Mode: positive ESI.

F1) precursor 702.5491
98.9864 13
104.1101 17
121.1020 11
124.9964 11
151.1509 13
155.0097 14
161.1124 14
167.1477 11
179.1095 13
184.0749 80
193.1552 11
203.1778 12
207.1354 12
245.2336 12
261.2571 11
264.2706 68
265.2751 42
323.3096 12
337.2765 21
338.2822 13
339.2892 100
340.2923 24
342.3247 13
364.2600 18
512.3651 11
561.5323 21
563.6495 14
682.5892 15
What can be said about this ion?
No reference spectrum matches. Formula: undetermined. Losses from the precursor: C2H8NO4P to 561.5323. Low-mass fragments fit 121.1020 C9H13+. It comes off at 11.1 min.

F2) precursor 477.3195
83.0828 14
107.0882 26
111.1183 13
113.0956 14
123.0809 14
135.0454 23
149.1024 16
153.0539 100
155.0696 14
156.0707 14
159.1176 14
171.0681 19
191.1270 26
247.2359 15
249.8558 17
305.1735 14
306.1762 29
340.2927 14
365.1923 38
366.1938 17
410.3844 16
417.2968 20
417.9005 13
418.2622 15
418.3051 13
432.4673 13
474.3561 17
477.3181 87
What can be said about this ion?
Ion formula probably C28H45O6+. It comes off at 9.9 min.

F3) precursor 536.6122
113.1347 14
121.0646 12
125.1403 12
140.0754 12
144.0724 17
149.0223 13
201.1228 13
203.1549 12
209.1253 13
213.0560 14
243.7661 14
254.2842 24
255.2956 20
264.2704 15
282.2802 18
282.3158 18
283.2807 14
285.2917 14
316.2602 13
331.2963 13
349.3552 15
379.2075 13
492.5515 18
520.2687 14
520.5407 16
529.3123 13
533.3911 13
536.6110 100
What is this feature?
Ion formula probably C37H78N+. Some main peaks are unassigned, so the spectrum may be mixed. It comes off at 10.5 min.

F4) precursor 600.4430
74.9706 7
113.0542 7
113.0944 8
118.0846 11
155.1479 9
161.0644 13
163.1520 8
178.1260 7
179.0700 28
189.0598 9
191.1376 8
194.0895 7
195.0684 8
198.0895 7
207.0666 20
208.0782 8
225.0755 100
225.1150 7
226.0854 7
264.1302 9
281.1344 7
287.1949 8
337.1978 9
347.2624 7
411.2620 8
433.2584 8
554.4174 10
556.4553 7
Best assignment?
Ion C33H62NO8+, likely [M+NH4]+ of C33H58O8; structure open. This scan alone may not settle the call. (p = 0.71). It comes off at 10.4 min.
Peak formulas, by exact mass: 179.0700 C10H11O3+; 207.0666 C14H9NO+•; 225.0755 C11H13O5+; 226.0854 C14H12NO2+; 556.4553 C32H62NO6+

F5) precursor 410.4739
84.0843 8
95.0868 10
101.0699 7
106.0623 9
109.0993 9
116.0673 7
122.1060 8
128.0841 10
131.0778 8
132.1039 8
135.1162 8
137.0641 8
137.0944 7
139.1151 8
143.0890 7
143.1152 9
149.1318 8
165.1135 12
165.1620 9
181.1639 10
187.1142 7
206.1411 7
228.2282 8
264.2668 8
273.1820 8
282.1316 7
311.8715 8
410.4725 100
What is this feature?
Ion formula probably C28H60N+. This scan alone may not settle the call. It comes off at 11.0 min.

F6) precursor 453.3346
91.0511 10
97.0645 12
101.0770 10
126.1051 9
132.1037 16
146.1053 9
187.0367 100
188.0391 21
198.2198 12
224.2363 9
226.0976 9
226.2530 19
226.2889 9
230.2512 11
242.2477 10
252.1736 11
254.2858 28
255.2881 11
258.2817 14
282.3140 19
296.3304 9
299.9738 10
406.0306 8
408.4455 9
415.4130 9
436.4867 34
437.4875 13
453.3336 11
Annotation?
Ion formula probably C30H45O3+. This scan alone may not settle the call. Some main peaks are unassigned, so the spectrum may be mixed. It comes off at 11.2 min.

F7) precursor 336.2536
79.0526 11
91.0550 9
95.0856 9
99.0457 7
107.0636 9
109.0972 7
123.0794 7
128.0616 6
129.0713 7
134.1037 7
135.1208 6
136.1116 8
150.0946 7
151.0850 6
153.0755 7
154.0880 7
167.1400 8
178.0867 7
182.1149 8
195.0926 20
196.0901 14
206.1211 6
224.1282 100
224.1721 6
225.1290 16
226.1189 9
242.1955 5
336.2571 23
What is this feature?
Ion C20H34NO3+, likely [M+H]+ of C20H33NO3; structure open. (p = 0.90). It comes off at 8.4 min.
Peak formulas, by exact mass: 91.0550 C7H7+; 95.0856 C7H11+; 123.0794 C8H11O+; 136.1116 C9H14N+; 178.0867 C10H12NO2+; 224.1282 C12H18NO3+

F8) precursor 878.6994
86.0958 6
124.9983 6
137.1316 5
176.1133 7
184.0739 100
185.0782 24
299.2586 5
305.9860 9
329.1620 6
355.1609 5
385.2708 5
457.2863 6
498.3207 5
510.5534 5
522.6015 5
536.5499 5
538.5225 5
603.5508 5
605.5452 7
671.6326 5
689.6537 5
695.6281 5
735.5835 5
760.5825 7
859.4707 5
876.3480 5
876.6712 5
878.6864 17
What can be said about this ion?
Likely the lipid PC O-44:5 (C52H96NO7P, [M+H]+). (p = 0.84). It comes off at 8.9 min.
Peak formulas, by exact mass: 86.0958 C5H12N+; 137.1316 C10H17+; 184.0739 C5H15NO4P+; 299.2586 C18H35O3+; 671.6326 C45H83O3+; 689.6537 C42H90O4P+

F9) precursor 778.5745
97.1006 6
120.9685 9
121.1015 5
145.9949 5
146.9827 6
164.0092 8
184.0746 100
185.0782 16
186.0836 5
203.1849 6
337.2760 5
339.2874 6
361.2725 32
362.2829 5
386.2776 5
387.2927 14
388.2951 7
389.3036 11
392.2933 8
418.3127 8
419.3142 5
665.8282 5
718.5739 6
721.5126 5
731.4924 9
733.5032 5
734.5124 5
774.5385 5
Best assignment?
Ion C45H81NO7P+, likely [M+H]+ of C45H80NO7P; structure open. Class: Glycerophospholipids. (p = 0.88). It comes off at 13.2 min.
Peak formulas, by exact mass: 97.1006 C7H13+; 120.9685 C2H2O4P+; 121.1015 C9H13+; 184.0746 C12H10NO+; 339.2874 C21H39O3+; 361.2725 C23H37O3+; 387.2927 C28H37N+•; 388.2951 C21H43NO3P+; 389.3036 C25H41O3+; 418.3127 C29H40NO+; 419.3142 C26H43O4+; 721.5126 C42H74O7P+; 734.5124 C42H73NO7P+

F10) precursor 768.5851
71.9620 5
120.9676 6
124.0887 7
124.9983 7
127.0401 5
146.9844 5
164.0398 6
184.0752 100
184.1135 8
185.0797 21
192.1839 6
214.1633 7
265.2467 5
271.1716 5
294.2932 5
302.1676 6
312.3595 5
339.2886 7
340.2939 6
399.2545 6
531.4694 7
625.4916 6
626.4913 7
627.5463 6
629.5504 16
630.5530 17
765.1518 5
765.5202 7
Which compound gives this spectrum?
Ion formula probably C44H83NO7P+. This scan alone may not settle the call. (p = 0.51). It comes off at 12.1 min.
Peak formulas, by exact mass: 120.9676 C2H2O4P+; 146.9844 C4H4O4P+; 184.0752 C12H10NO+; 339.2886 C21H39O3+; 399.2545 C25H35O4+; 625.4916 C37H70O5P+; 626.4913 C36H69NO5P+; 627.5463 C38H76O4P+; 629.5504 C41H73O4+

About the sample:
Organism listed for the study: Pseudomonas aeruginosa group
MS platform: maXis
Run details: material: sputum (uncultured); health: cystic fibrosis
Project: WinCF pH Experiments
